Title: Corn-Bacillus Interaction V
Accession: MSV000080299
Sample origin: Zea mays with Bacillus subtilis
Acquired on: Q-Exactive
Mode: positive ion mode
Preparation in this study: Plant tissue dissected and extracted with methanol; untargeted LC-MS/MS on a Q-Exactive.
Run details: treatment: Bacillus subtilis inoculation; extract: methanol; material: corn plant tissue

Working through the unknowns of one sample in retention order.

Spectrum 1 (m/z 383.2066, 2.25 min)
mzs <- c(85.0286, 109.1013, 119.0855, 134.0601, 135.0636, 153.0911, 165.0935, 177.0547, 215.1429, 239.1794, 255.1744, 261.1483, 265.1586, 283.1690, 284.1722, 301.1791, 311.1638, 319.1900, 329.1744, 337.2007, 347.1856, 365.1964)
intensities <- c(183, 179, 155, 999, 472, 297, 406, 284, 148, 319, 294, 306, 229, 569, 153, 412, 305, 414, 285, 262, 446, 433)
C20H31O7+; most likely C20H30O7 as [M+H]+. No structure assigned.
Peaks: m/z 85.0286 C4H5O2+; m/z 109.1013 C8H13+; m/z 119.0855 C9H11+; m/z 153.0911 C9H13O2+; m/z 177.0547 C10H9O3+; m/z 215.1429 C15H19O+; m/z 239.1794 C18H23+; m/z 255.1744 C18H23O+; m/z 261.1483 C16H21O3+; m/z 265.1586 C19H21O+; m/z 283.1690 C19H23O2+; m/z 301.1791 C19H25O3+; m/z 311.1638 C20H23O3+; m/z 319.1900 C19H27O4+; m/z 329.1744 C20H25O4+; m/z 337.2007 C19H29O5+; m/z 347.1856 C20H27O5+; m/z 365.1964 C20H29O6+

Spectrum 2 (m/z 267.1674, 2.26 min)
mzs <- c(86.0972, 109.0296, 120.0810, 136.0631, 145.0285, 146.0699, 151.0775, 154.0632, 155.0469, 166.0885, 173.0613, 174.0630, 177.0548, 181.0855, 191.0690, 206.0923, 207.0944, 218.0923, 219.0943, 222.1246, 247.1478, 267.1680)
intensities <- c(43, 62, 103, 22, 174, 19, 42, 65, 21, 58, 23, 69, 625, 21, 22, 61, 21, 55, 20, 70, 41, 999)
Ion formula probably C12H24N2NaO3+. This ion alone may not settle the call.

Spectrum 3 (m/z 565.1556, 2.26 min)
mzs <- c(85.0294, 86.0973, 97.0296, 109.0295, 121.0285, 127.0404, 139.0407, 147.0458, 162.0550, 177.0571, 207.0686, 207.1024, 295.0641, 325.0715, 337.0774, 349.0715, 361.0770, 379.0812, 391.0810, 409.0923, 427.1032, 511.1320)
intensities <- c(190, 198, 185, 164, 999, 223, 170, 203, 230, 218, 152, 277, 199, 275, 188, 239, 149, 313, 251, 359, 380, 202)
Small ions: 86.0973 C5H12N+, 85.0294 C4H5O2+. Commonly read as 86.0973 (leucine or isoleucine immonium), though other structures fit.
